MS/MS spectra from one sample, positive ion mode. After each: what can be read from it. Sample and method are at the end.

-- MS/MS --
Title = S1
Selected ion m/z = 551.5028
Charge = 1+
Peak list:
551.5038   999 [C35H67O4+ (precursor)]
95.0856   484 [C7H11+]
81.0701   315 [C6H9+]
109.1014   242 [C8H13+]
83.0858   219 [C6H11+]
97.1013   190 [C7H13+]
123.1169   137 [C9H15+]
85.1013   130 [C6H13+]
111.1170   82 [C8H15+]
137.1329   77 [C10H17+]
151.1485   50 [C11H19+]
91.9036   39
125.1324   34 [C9H17+]
79.0547   16
Assignment: Best ion formula, uncertain: C35H67O4+. Likely class: Glycerolipids. tR 5.9 min.

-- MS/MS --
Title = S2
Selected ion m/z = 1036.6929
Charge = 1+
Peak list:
86.0966   999 [C5H12N+]
685.4516   248
199.1807   229 [C11H23N2O+]
227.1753   202 [C12H23N2O2+]
201.1237   199 [C9H17N2O3+]
328.1867   154 [C15H26N3O5+]
370.2600   153
352.2487   142
84.0445   139 [C4H6NO+]
441.2722   129 [C21H37N4O6+]
483.3444   94
185.1650   94 [C10H21N2O+]
229.1186   93 [C10H17N2O4+]
102.0552   91 [C4H8NO2+]
Assignment: Ion C53H94N7O13+, likely [M+H]+ of C53H93N7O13; structure open. Likely class: Peptidomimetics. tR 5.9 min.
Candidates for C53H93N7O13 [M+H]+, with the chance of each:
- Surfactin C, CC(C)CCCCCCCCCC1CC(O)=NC(CCC(=O)O)C(O)=NC(CC(C)C)C(O)=NC(CC(C)C)C(O)=NC(C(C)C)C(O)=NC(CC(=O)O)C(O)=NC(CC(C)C)C(O)=NC(CC(C)C)C(=O)O1 (30%)
- CCCCCCCCCCCCC1CC(=O)NC(CCC(=O)O)C(=O)NC(CC(C)C)C(=O)NC(CC(C)C)C(=O)NC(C(C)C)C(=O)NC(CC(=O)O)C(=O)NC(CC(C)C)C(=O)NC(CC(C)C)C(=O)O1 (15%)
- CC(C)CCCCCCCCCCC1OC(=O)C(CC(C)C)NC(=O)C(CC(C)C)NC(=O)C(CC(=O)O)NC(=O)C(C(C)C)NC(=O)C(CC(C)C)NC(=O)C(CC(C)C)NC(=O)C(CCC(=O)O)NC1=O (7%)
- CCC(C)CCCCCCCCC1CC(O)=NC(CCC(=O)O)C(O)=NC(CC(C)C)C(O)=NC(CC(C)C)C(O)=NC(C(C)C)C(O)=NC(CC(=O)O)C(O)=NC(CC(C)C)C(O)=NC(CC(C)C)C(=O)O1 (6%)
- CCC(C)CCCCCCCCC1CC(=O)NC(CCC(=O)O)C(=O)NC(CC(C)C)C(=O)NC(CC(C)C)C(=O)NC(C(C)C)C(=O)NC(CC(=O)O)C(=O)NC(CC(C)C)C(=O)NC(C(C)CC)C(=O)O1 (5%)
- not listed (37%)

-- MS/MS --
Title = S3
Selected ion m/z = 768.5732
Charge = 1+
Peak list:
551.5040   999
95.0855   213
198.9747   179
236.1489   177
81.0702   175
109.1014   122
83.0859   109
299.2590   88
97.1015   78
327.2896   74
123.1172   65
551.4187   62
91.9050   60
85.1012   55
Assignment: Small ions: 123.1172 C9H15+, 109.1014 C8H13+, 97.1015 C7H13+, 95.0855 C7H11+, 85.1012 C6H13+, 83.0859 C6H11+, 81.0702 C6H9+. No confident formula. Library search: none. tR 5.9 min.

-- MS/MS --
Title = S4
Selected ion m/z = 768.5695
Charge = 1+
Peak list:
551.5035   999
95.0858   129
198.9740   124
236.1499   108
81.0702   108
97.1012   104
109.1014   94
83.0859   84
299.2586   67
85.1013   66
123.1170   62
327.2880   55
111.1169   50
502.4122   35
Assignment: Small ions: 123.1170 C9H15+, 109.1014 C8H13+, 97.1012 C7H13+, 95.0858 C7H11+, 85.1013 C6H13+, 83.0859 C6H11+, 81.0702 C6H9+. No confident formula. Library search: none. tR 5.9 min.

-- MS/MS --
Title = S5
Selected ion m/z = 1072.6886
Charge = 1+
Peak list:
1072.6891   999 [C54H95N7NaO13+ (precursor)]
391.2687   267
481.2629   254
320.2311   202
267.1679   113 [C12H24N2NaO3+]
685.4890   107
756.5209   94
463.2517   90
707.4345   83
870.9711   73
780.4025   62
136.0146   56
Assignment: Ion C54H95N7NaO13+, likely [M+Na]+ of C54H95N7O13; structure open. Likely class: Peptidomimetics. tR 5.9 min.
Candidates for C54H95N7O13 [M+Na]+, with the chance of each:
- Surfactin D, CC(C)CCCCCCCCCCC1CC(=O)NC(CCC(=O)O)C(=O)NC(CC(C)C)C(=O)NC(CC(C)C)C(=O)NC(C(C)C)C(=O)NC(CC(=O)O)C(=O)NC(CC(C)C)C(=O)NC(CC(C)C)C(=O)O1 (6%)
- CCC(C)CCCCCCCCC1CC(=O)NC(CCC(=O)OC)C(=O)NC(CC(C)C)C(=O)NC(CC(C)C)C(=O)NC(C(C)C)C(=O)NC(CC(=O)O)C(=O)NC(CC(C)C)C(=O)NC(CC(C)C)C(=O)O1 (5%)
- not listed (89%)

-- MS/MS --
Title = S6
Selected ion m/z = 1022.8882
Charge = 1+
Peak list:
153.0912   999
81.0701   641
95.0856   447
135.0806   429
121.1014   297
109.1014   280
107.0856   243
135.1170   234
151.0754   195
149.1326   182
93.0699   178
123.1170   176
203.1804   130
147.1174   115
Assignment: Small ions: 149.1326 C11H17+, 147.1174 C11H15+, 135.1170 C10H15+, 135.0806 C9H11O+, 123.1170 C9H15+, 121.1014 C9H13+, 109.1014 C8H13+, 107.0856 C8H11+, 95.0856 C7H11+, 93.0699 C7H9+, 81.0701 C6H9+. No confident formula. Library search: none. tR 5.9 min.

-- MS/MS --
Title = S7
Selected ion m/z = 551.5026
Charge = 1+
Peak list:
551.5035   999 [C35H67O4+ (precursor)]
95.0856   452 [C7H11+]
81.0701   298 [C6H9+]
109.1013   273 [C8H13+]
83.0857   208 [C6H11+]
97.1013   188 [C7H13+]
123.1167   133 [C9H15+]
85.1014   125 [C6H13+]
111.1171   97 [C8H15+]
137.1325   49 [C10H17+]
151.1482   39 [C11H19+]
125.1323   34 [C9H17+]
91.9049   26
207.2111   23 [C15H27+]
Assignment: Best ion formula, uncertain: C35H67O4+. Likely class: Glycerolipids. tR 5.9 min.

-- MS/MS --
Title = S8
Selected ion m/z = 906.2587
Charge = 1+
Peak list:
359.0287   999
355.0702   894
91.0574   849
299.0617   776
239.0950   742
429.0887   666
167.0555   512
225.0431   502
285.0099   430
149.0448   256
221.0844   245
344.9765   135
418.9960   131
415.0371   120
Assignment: Likely siloxane background ion. tR 5.9 min.

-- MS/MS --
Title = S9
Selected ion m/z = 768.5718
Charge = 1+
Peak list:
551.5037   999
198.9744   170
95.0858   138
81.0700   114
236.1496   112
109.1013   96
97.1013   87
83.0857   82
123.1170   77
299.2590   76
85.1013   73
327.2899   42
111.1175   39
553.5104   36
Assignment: Small ions: 123.1170 C9H15+, 109.1013 C8H13+, 97.1013 C7H13+, 95.0858 C7H11+, 85.1013 C6H13+, 83.0857 C6H11+, 81.0700 C6H9+. No confident formula. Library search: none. tR 6.0 min.

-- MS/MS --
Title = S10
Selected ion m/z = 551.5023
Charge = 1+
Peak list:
551.5038   999 [C35H67O4+ (precursor)]
95.0856   550 [C7H11+]
81.0701   407 [C6H9+]
109.1012   314 [C8H13+]
97.1012   248 [C7H13+]
83.0858   244 [C6H11+]
123.1169   195 [C9H15+]
85.1013   148 [C6H13+]
111.1170   144 [C8H15+]
137.1325   75 [C10H17+]
151.1485   37 [C11H19+]
125.1330   36 [C9H17+]
85.0648   23 [C5H9O+]
235.2428   20
Assignment: Best ion formula, uncertain: C35H67O4+. Likely class: Glycerolipids. tR 6.0 min.

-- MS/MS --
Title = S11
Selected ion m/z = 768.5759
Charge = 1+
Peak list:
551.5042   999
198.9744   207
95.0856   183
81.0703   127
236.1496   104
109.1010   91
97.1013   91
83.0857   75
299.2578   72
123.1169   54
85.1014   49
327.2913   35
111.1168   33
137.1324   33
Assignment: Small ions: 123.1169 C9H15+, 109.1010 C8H13+, 97.1013 C7H13+, 95.0856 C7H11+, 83.0857 C6H11+, 81.0703 C6H9+. No confident formula. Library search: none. tR 6.1 min.

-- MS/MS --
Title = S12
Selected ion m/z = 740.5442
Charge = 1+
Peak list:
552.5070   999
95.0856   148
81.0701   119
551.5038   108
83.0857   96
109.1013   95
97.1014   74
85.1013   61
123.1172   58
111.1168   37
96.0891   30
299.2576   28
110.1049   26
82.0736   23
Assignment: Composition C38H79NO10P+; not identified further. This ion alone may not settle the call. tR 6.1 min.

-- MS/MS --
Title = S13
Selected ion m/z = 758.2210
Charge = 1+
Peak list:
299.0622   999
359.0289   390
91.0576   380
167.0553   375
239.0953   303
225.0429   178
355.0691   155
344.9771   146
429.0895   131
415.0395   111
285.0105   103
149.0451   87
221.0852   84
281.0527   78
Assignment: Likely siloxane background ion. tR 6.2 min.

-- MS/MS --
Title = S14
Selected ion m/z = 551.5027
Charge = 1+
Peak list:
551.5037   999 [C35H67O4+ (precursor)]
95.0857   470 [C7H11+]
81.0701   323 [C6H9+]
109.1013   202 [C8H13+]
83.0858   169 [C6H11+]
97.1013   165 [C7H13+]
123.1169   161 [C9H15+]
85.1012   139 [C6H13+]
111.1168   96 [C8H15+]
137.1329   46 [C10H17+]
314.9390   35
404.7337   32
151.1482   30 [C11H19+]
78.9849   23
Assignment: Best ion formula, uncertain: C35H67O4+. Likely class: Glycerolipids. tR 6.2 min.

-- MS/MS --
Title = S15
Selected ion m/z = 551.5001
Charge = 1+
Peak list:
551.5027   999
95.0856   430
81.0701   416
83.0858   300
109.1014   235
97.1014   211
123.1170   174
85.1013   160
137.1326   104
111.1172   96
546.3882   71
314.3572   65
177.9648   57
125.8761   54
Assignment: Small ions: 137.1326 C10H17+, 123.1170 C9H15+, 111.1172 C8H15+, 109.1014 C8H13+, 97.1014 C7H13+, 95.0856 C7H11+, 85.1013 C6H13+, 83.0858 C6H11+, 81.0701 C6H9+. No confident formula. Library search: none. tR 6.3 min.

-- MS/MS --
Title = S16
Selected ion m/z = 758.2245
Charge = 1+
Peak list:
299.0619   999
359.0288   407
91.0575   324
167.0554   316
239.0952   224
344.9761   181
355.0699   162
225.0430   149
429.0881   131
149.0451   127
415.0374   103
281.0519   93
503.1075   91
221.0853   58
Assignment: Likely siloxane background ion. tR 6.3 min.

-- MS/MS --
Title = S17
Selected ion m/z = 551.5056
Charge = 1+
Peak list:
551.5057   999 [C35H67O4+ (precursor)]
282.2786   387
95.0857   384 [C7H11+]
296.2587   359
81.0701   279 [C6H9+]
295.2742   189
109.1014   184 [C8H13+]
83.0857   158 [C6H11+]
85.1012   154 [C6H13+]
123.1166   125 [C9H15+]
97.1015   109 [C7H13+]
281.2956   107
91.9032   106
299.3074   87
Assignment: Best ion formula, uncertain: C35H67O4+. tR 6.4 min.

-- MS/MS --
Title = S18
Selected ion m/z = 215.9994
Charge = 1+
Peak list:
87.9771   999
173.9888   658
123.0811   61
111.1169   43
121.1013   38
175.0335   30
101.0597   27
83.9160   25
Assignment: Losses from the precursor: C2H2O to 173.9888. No confident formula. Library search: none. tR 6.5 min.

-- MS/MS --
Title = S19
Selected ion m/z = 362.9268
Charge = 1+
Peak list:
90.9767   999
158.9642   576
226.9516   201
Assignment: Likely inorganic or metal-containing ion. tR 6.5 min.

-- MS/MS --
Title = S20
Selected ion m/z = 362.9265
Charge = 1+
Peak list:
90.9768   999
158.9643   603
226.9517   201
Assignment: Likely inorganic or metal-containing ion. tR 6.7 min.

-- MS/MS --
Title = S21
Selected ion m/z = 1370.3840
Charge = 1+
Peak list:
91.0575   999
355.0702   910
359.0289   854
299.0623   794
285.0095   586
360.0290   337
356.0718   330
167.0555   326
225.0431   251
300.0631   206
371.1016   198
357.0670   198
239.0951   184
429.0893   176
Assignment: Likely siloxane background ion. tR 6.8 min.

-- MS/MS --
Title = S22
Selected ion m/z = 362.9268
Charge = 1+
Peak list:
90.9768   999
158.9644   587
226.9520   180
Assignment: Likely inorganic or metal-containing ion. tR 6.8 min.

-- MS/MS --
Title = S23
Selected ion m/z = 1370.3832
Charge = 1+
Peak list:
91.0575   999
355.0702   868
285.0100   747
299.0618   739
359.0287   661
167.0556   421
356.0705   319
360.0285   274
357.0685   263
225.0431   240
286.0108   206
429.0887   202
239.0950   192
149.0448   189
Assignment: Likely siloxane background ion. tR 6.9 min.

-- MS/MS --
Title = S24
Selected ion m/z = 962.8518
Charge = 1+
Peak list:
225.1280   999 [C16H17O+]
171.0806   905 [C12H11O+]
189.0910   884 [C12H13O2+]
187.0756   816 [C12H11O2+]
433.3462   596 [C31H45O+]
211.1121   433 [C15H15O+]
237.1273   355 [C17H17O+]
223.1123   334 [C16H15O+]
451.3599   311
175.0757   293 [C11H11O2+]
243.1388   283 [C16H19O2+]
425.3049   263 [C28H41O3+]
81.0701   247 [C6H9+]
197.0965   245 [C14H13O+]
Assignment: Best ion formula, uncertain: C63H112NO5+. tR 6.9 min.

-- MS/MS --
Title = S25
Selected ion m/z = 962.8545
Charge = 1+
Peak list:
225.1276   999 [C16H17O+]
171.0807   829 [C12H11O+]
189.0913   763 [C12H13O2+]
187.0755   553 [C12H11O2+]
433.3490   536 [C31H45O+]
211.1116   401 [C15H15O+]
237.1277   385 [C17H17O+]
223.1129   342 [C16H15O+]
209.0962   318 [C15H13O+]
95.0855   307 [C7H11+]
81.0701   266 [C6H9+]
197.0963   260 [C14H13O+]
451.3568   249 [C31H47O2+]
243.1387   245 [C16H19O2+]
Assignment: Best ion formula, uncertain: C63H112NO5+. tR 6.9 min.

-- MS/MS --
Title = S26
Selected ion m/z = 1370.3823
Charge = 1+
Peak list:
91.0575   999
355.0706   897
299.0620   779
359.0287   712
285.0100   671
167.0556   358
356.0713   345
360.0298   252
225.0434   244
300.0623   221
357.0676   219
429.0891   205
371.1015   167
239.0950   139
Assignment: Likely siloxane background ion. tR 6.9 min.

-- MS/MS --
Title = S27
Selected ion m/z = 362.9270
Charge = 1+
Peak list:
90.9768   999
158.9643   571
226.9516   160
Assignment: Reads as salt cluster ion (C5H5O10Na6+). tR 7.0 min.

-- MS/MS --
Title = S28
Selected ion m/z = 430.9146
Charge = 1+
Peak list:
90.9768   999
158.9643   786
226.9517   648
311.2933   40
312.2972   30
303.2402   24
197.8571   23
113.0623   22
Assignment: Reads as salt cluster ion (C6H6O12Na7+). tR 7.0 min.

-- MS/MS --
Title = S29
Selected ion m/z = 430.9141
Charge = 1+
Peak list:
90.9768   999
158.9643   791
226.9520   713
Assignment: Reads as salt cluster ion (C6H6O12Na7+). tR 7.1 min.

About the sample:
Species: Bacillus subtilis
Mass spectrometer: Q Exactive
Dataset: Bacillus-Fungus interaction IV
